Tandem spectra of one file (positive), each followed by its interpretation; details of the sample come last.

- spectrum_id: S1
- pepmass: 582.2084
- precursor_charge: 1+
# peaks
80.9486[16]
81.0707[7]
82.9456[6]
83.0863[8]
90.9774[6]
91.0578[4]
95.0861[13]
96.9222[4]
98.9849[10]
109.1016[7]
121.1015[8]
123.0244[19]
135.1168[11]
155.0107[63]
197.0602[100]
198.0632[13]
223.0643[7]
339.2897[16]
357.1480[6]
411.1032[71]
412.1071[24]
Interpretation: Fragments with one fitting formula: 135.1168 C10H15+, 121.1015 C9H13+, 109.1016 C8H13+, 95.0861 C7H11+, 83.0863 C6H11+, 81.0707 C6H9+. No confident formula. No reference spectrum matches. RT = 6.0 min

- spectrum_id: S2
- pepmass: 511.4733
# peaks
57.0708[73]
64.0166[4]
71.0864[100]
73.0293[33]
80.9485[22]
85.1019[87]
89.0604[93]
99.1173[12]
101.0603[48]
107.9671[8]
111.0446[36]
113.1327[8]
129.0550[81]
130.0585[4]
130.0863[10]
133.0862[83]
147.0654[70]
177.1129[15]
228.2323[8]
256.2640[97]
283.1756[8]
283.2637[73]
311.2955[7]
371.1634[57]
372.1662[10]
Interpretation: The ion is C32H63O4+. This scan alone may not settle the call. Estimated probability 0.96. RT = 5.8 min.
Fragment ions: 57.0708 = C4H9+; 71.0864 = C5H11+; 73.0293 = C3H5O2+; 85.1019 = C6H13+; 99.1173 = C7H15+; 101.0603 = C5H9O2+; 111.0446 = C6H7O2+; 113.1327 = C8H17+; 129.0550 = C6H9O3+; 147.0654 = C6H11O4+; 283.2637 = C18H35O2+; 311.2955 = C20H39O2+

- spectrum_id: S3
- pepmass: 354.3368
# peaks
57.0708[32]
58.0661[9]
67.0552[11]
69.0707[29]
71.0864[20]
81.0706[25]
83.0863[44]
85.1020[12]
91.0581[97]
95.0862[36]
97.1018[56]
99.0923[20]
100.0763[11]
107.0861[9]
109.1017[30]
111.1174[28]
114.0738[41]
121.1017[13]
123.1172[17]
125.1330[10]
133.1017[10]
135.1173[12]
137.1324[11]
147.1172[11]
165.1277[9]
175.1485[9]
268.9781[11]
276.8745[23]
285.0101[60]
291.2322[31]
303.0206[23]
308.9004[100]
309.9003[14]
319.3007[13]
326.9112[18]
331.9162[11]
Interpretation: Ion formula probably C22H44NO2+. Another ion of the same compound would help confirm this. Some main peaks are unassigned, so the spectrum may be mixed. RT = 5.8 min

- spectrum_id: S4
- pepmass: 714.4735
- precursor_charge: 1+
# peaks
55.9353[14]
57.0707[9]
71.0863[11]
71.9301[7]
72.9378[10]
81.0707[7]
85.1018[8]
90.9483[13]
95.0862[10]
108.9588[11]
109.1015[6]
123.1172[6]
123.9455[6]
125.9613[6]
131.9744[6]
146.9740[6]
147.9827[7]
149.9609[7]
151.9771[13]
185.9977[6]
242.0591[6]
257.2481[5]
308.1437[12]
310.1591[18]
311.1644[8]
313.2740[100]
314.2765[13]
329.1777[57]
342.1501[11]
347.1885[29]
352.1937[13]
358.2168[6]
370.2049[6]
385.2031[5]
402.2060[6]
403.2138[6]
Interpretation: Fragments with one fitting formula: 123.1172 C9H15+, 109.1015 C8H13+, 95.0862 C7H11+, 85.1018 C6H13+, 81.0707 C6H9+, 71.0863 C5H11+, 57.0707 C4H9+. No confident formula. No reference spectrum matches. RT = 5.9 min

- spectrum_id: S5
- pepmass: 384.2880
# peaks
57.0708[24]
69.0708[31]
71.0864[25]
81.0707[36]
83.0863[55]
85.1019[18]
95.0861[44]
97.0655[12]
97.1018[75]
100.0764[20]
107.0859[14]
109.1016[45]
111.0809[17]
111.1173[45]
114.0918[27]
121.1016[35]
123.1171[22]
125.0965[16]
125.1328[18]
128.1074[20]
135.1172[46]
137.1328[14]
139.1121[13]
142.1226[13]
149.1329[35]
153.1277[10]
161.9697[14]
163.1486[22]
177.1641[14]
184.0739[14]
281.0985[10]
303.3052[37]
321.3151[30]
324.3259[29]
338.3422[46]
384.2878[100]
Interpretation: A weak lead: FA 19:3;O amide of pyrrolidine, C23H39NO2, [M+Na]+. Another ion of the same compound would help confirm this. Estimated probability 0.51. RT = 6.0 min.
Fragment ions: 57.0708 = C4H9+; 69.0708 = C5H9+; 71.0864 = C5H11+; 81.0707 = C6H9+; 83.0863 = C6H11+; 85.1019 = C6H13+; 95.0861 = C7H11+; 97.0655 = C6H9O+; 97.1018 = C7H13+; 100.0764 = C5H10NO+; 107.0859 = C8H11+; 109.1016 = C8H13+; 111.0809 = C7H11O+; 111.1173 = C8H15+; 114.0918 = C6H12NO+; 121.1016 = C9H13+; 123.1171 = C9H15+; 125.0965 = C8H13O+; 125.1328 = C9H17+; 128.1074 = C7H14NO+; 135.1172 = C10H15+; 137.1328 = C10H17+; 139.1121 = C9H15O+; 142.1226 = C8H16NO+; 149.1329 = C11H17+; 153.1277 = C10H17O+; 163.1486 = C12H19+; 177.1641 = C13H21+; 184.0739 = C10H11NNaO+; 303.3052 = C22H39+; 384.2878 = C23H39NNaO2+ precursor

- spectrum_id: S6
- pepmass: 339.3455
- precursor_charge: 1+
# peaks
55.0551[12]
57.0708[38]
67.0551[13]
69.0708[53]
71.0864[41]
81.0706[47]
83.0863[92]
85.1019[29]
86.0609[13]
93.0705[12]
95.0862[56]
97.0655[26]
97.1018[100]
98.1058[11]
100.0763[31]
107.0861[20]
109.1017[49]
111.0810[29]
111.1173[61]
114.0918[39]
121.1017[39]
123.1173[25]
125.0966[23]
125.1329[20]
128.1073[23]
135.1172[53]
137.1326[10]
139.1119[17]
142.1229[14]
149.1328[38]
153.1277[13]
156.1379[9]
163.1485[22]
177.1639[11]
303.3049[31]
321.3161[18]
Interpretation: Probably FA 22:1 amide, C22H43NO, as [M+H]+. What was isolated is the M+1 isotope of that ion. Estimated probability 0.78. RT = 5.8 min

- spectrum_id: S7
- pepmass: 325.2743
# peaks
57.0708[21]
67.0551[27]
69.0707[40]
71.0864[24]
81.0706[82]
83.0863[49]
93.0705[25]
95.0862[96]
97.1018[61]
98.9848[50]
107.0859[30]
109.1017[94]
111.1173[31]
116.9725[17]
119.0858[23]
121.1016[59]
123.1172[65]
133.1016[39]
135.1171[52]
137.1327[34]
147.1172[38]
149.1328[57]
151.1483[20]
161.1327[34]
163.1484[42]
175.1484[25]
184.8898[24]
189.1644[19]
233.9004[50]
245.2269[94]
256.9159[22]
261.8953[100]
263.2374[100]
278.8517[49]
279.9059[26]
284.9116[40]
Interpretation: A weak lead: FA 18:2 ester of ethylene glycol, C20H36O3, [M+H]+. Estimated probability 0.68. RT = 5.8 min.
Fragment ions: 57.0708 = C4H9+; 67.0551 = C5H7+; 69.0707 = C5H9+; 71.0864 = C5H11+; 81.0706 = C6H9+; 83.0863 = C6H11+; 93.0705 = C7H9+; 95.0862 = C7H11+; 97.1018 = C7H13+; 107.0859 = C8H11+; 109.1017 = C8H13+; 111.1173 = C8H15+; 119.0858 = C9H11+; 121.1016 = C9H13+; 123.1172 = C9H15+; 133.1016 = C10H13+; 135.1171 = C10H15+; 137.1327 = C10H17+; 147.1172 = C11H15+; 149.1328 = C11H17+; 151.1483 = C11H19+; 161.1327 = C12H17+; 163.1484 = C12H19+; 175.1484 = C13H19+; 245.2269 = C18H29+; 263.2374 = C18H31O+

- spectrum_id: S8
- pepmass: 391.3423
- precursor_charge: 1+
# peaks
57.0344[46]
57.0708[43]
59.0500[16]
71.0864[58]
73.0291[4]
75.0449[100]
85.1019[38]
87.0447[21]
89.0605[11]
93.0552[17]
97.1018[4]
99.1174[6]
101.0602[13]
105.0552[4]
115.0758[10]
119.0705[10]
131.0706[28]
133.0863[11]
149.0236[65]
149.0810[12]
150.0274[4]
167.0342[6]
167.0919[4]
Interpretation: Tentatively 3-(3-hexadecoxy-2-hydroxypropoxy)propane-1,2-diol, CCCCCCCCCCCCCCCCOCC(O)COCC(O)CO or a related isomer (C22H46O5, [M+H]+). Estimated probability 0.52. RT = 6.0 min.
Fragment ions: 57.0344 = C3H5O+; 57.0708 = C4H9+; 59.0500 = C3H7O+; 71.0864 = C5H11+; 73.0291 = C3H5O2+; 75.0449 = C3H7O2+; 85.1019 = C6H13+; 87.0447 = C4H7O2+; 93.0552 = C3H9O3+; 97.1018 = C7H13+; 99.1174 = C7H15+; 101.0602 = C5H9O2+; 105.0552 = C4H9O3+; 115.0758 = C6H11O2+; 119.0705 = C5H11O3+; 131.0706 = C6H11O3+; 149.0810 = C6H13O4+; 167.0919 = C6H15O5+
Chance of each structure for C22H46O5 [M+H]+: 0.22 3-(3-hexadecoxy-2-hydroxypropoxy)propane-1,2-diol, CCCCCCCCCCCCCCCCOCC(O)COCC(O)CO; 0.14 CC(C)CCCC(C)CCCC(C)CCCOCC(O)COCC(O)CO; 0.64 none of these

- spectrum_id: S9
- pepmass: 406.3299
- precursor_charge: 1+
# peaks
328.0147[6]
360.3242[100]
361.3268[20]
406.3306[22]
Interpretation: Ion formula probably C23H45NNaO3+. This scan alone may not settle the call. Estimated probability 0.75. RT = 5.8 min.
Fragment ions: 360.3242 = C22H43NNaO+; 406.3306 = C23H45NNaO3+ precursor
Chance of each structure for C23H45NO3 [M+Na]+: 0.19 Serinolamide A, CCCCCCCCCCCCCC=CCCC(=O)N(C)C(CO)COC; 0.03 11-(dodecanoylamino)undecanoic acid, CCCCCCCCCCCC(=O)NCCCCCCCCCCC(=O)O; 0.78 none of these

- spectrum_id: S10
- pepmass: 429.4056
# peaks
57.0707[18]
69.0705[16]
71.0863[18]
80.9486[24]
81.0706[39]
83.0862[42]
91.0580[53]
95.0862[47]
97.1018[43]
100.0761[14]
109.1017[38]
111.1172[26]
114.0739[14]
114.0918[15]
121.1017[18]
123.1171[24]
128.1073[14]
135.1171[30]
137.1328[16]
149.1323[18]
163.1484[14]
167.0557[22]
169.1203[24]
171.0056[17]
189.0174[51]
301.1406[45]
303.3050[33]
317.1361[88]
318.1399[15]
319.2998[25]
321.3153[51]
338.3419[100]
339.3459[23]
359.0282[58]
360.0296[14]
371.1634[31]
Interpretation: Ion formula probably C25H53N2O3+. This scan alone may not settle the call. Estimated probability 0.76. RT = 5.7 min.
Fragment ions: 57.0707 = C4H9+; 69.0705 = C5H9+; 71.0863 = C5H11+; 81.0706 = C6H9+; 83.0862 = C6H11+; 95.0862 = C7H11+; 97.1018 = C7H13+; 100.0761 = C5H10NO+; 109.1017 = C8H13+; 111.1172 = C8H15+; 114.0918 = C6H12NO+; 121.1017 = C9H13+; 123.1171 = C9H15+; 128.1073 = C7H14NO+; 135.1171 = C10H15+; 137.1328 = C10H17+; 149.1323 = C11H17+; 163.1484 = C12H19+; 303.3050 = C22H39+; 319.2998 = C22H39O+; 321.3153 = C22H41O+; 338.3419 = C22H44NO+

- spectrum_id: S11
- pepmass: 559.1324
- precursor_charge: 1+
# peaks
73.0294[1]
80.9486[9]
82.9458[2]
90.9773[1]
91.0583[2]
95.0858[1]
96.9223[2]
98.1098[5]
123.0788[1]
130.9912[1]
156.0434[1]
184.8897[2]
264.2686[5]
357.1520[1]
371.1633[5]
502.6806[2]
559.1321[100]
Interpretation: Fragments with one fitting formula: 95.0858 C7H11+, 73.0294 C3H5O2+. No confident formula. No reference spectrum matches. RT = 6.0 min

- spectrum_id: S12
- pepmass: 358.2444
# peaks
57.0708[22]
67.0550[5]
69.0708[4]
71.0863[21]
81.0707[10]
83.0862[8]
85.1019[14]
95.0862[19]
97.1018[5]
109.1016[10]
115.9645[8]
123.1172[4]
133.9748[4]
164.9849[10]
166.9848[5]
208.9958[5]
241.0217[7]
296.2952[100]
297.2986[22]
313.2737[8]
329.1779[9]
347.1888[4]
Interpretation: Fragments with one fitting formula: 109.1016 C8H13+, 95.0862 C7H11+, 85.1019 C6H13+, 83.0862 C6H11+, 81.0707 C6H9+, 71.0863 C5H11+, 67.0550 C5H7+, 57.0708 C4H9+. No confident formula. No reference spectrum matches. RT = 5.9 min

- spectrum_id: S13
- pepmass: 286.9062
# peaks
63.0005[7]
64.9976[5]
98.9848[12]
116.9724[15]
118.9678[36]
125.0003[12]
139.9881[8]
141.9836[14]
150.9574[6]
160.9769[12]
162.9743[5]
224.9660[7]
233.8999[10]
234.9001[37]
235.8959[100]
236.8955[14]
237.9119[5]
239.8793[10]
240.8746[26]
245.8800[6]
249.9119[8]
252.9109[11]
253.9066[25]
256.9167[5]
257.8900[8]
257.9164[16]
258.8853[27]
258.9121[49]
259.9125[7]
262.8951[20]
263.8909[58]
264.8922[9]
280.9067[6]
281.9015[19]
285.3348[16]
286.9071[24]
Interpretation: Reads as inorganic or metal-containing ion. Estimated probability 0.80. RT = 5.8 min

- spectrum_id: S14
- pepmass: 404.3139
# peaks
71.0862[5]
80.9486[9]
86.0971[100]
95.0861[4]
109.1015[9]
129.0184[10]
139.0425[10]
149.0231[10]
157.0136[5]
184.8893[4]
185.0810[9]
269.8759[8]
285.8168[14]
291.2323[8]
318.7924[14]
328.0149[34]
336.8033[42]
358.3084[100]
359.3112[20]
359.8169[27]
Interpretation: Precursor loses CH2O2 to 358.3084. Fragments with one fitting formula: 109.1015 C8H13+, 86.0971 C5H12N+. No confident formula. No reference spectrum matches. RT = 5.8 min

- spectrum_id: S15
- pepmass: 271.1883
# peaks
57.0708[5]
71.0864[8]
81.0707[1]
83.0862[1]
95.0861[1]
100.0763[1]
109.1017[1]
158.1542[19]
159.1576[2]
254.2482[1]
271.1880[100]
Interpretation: Fragments with one fitting formula: 71.0864 C5H11+, 57.0708 C4H9+. No confident formula. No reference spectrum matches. RT = 5.7 min

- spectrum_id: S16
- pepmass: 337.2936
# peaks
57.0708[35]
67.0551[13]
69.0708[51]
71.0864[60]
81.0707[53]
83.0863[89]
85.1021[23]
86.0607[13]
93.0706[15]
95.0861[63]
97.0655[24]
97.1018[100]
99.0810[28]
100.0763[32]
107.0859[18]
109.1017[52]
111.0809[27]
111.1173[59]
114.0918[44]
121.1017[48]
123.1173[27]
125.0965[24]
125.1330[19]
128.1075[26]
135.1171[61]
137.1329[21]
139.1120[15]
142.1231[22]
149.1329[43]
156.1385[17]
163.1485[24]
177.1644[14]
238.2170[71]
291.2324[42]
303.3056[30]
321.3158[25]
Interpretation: Fragments with one fitting formula: 163.1485 C12H19+, 149.1329 C11H17+, 142.1231 C8H16NO+, 137.1329 C10H17+, 135.1171 C10H15+, 128.1075 C7H14NO+, 125.1330 C9H17+, 125.0965 C8H13O+, 123.1173 C9H15+, 121.1017 C9H13+, 114.0918 C6H12NO+, 111.1173 C8H15+, 111.0809 C7H11O+, 109.1017 C8H13+, 107.0859 C8H11+, 100.0763 C5H10NO+, 99.0810 C6H11O+, 97.1018 C7H13+, 97.0655 C6H9O+, 95.0861 C7H11+, 93.0706 C7H9+, 86.0607 C4H8NO+, 85.1021 C6H13+, 83.0863 C6H11+, 81.0707 C6H9+, 71.0864 C5H11+, 69.0708 C5H9+, 67.0551 C5H7+, 57.0708 C4H9+. No confident formula. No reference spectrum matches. RT = 5.8 min

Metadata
Sample origin: Mus musculus
Mass spectrometer: Q Exactive Plus
Study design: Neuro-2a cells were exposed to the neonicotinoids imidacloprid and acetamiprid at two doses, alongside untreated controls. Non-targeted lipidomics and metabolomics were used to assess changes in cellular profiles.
Sample: strain: Neuro-2a; material: cells; treatment: acetamiprid
Data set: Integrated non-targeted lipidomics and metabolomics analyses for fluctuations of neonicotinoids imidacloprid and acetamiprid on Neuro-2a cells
